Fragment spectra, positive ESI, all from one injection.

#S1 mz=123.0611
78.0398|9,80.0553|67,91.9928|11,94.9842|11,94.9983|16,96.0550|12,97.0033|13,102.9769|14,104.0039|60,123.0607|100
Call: Precursor loses HNCO to 80.0553, CH3NO to 78.0398. No confident formula. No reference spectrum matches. Observed at 93 s.

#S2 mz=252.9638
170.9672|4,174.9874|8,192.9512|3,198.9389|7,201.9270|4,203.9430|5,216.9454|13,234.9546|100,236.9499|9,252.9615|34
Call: Likely inorganic or metal-containing ion. Observed at 95 s.

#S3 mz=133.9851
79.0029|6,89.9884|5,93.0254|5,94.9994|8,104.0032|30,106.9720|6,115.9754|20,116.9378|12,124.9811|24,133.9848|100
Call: Precursor loses H2O to 115.9754. No confident formula. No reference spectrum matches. Observed at 96 s.

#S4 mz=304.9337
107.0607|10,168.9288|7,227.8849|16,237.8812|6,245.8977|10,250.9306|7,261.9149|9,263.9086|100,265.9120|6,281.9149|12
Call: Likely inorganic or metal-containing ion. A better scan would help confirm this. Observed at 103 s.

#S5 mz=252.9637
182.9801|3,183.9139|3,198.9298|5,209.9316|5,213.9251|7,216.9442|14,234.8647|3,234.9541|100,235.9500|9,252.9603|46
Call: Likely inorganic or metal-containing ion. Observed at 96 s.

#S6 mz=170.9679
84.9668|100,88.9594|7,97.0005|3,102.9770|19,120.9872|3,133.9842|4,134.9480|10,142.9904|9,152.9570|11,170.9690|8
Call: Likely inorganic or metal-containing ion. Observed at 107 s.

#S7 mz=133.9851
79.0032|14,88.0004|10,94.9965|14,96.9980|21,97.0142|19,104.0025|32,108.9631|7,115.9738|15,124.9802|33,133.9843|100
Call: Precursor loses H2O to 115.9738. No confident formula. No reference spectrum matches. Observed at 104 s.

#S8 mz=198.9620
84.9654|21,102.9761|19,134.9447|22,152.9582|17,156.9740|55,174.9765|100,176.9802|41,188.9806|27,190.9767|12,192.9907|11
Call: Likely inorganic or metal-containing ion. A better scan would help confirm this. Observed at 90 s.

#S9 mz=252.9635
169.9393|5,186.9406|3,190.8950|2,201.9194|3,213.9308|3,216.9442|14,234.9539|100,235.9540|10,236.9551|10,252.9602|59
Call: Likely inorganic or metal-containing ion. Observed at 98 s.

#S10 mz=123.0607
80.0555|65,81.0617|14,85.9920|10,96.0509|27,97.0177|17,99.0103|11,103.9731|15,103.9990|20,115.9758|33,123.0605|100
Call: Precursor loses HCN to 96.0509, HNCO to 80.0555. No confident formula. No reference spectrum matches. Observed at 91 s.

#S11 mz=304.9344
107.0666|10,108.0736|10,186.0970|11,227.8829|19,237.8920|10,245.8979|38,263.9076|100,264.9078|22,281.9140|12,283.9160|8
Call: Likely inorganic or metal-containing ion. A better scan would help confirm this. Observed at 102 s.

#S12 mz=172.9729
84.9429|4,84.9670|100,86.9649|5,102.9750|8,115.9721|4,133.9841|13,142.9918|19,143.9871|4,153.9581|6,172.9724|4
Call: Likely inorganic or metal-containing ion. Observed at 90 s.

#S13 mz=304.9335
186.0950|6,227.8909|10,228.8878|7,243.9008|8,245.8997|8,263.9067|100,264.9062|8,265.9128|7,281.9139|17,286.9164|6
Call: Likely inorganic or metal-containing ion. A better scan would help confirm this. Observed at 110 s.

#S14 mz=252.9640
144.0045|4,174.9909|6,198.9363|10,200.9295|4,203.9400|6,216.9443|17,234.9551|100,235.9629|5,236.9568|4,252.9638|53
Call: Likely inorganic or metal-containing ion. Observed at 93 s.

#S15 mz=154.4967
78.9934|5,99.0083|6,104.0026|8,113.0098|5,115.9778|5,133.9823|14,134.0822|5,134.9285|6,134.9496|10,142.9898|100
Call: No confident formula. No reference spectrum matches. Observed at 111 s.

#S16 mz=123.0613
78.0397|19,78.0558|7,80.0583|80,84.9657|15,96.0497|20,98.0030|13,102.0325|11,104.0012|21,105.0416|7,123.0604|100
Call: Precursor loses HCN to 96.0497, CH3NO to 78.0397. No confident formula. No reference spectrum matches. Observed at 92 s.

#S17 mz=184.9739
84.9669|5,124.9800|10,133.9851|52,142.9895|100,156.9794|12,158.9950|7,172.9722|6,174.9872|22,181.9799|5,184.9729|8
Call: Likely inorganic or metal-containing ion. Observed at 99 s.

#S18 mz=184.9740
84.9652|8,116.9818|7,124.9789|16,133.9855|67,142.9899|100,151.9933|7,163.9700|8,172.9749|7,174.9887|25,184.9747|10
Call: Likely inorganic or metal-containing ion. Observed at 101 s.

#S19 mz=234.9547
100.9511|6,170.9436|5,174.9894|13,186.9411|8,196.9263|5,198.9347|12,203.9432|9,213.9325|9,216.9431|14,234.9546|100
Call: Precursor loses H2O to 216.9431, 2 H2O to 198.9347. No confident formula. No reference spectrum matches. Observed at 106 s.

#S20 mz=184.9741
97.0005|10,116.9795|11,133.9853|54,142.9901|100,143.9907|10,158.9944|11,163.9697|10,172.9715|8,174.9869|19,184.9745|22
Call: Likely inorganic or metal-containing ion. Observed at 96 s.

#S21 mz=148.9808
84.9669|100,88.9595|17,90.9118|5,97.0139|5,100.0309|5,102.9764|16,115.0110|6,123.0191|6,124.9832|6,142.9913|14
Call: Precursor loses CH2O2 to 102.9764, C2H4O2 to 88.9595. No confident formula. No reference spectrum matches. Observed at 89 s.

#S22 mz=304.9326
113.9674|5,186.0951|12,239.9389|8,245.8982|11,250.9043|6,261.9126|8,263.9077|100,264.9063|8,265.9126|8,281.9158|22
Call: Likely inorganic or metal-containing ion. A better scan would help confirm this. Observed at 110 s.

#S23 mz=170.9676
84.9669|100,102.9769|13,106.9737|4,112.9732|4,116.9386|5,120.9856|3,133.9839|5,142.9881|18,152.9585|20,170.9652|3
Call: Likely inorganic or metal-containing ion. Observed at 97 s.

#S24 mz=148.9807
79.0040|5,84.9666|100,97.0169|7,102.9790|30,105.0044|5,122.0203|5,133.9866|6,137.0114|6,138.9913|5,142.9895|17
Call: Likely inorganic or metal-containing ion. A better scan would help confirm this. Observed at 104 s.

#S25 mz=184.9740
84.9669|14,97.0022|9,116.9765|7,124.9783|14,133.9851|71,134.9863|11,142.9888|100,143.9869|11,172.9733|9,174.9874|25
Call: Likely inorganic or metal-containing ion. Observed at 94 s.

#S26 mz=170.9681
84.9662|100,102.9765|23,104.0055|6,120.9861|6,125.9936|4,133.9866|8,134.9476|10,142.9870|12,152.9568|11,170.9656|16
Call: Likely inorganic or metal-containing ion. Observed at 103 s.

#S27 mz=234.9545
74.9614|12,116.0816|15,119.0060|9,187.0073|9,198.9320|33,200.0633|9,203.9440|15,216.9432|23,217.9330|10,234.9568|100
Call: Precursor loses H2O to 216.9432, 2 H2O to 198.9320. No confident formula. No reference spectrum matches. Observed at 94 s.

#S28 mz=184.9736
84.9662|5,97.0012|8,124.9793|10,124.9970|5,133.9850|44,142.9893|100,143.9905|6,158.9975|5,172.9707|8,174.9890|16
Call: Likely inorganic or metal-containing ion. Observed at 100 s.

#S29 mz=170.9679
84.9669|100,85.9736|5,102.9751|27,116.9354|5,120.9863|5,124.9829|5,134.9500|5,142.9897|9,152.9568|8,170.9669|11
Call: Likely inorganic or metal-containing ion. Observed at 104 s.

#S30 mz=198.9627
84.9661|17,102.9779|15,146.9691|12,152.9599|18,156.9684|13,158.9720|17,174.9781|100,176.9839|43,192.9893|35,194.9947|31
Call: Likely inorganic or metal-containing ion. A better scan would help confirm this. Observed at 89 s.

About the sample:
Mass spectrometer: impact
Run type: blank
Method: LC-MS C18 positive ESI, maXis Impact
Repository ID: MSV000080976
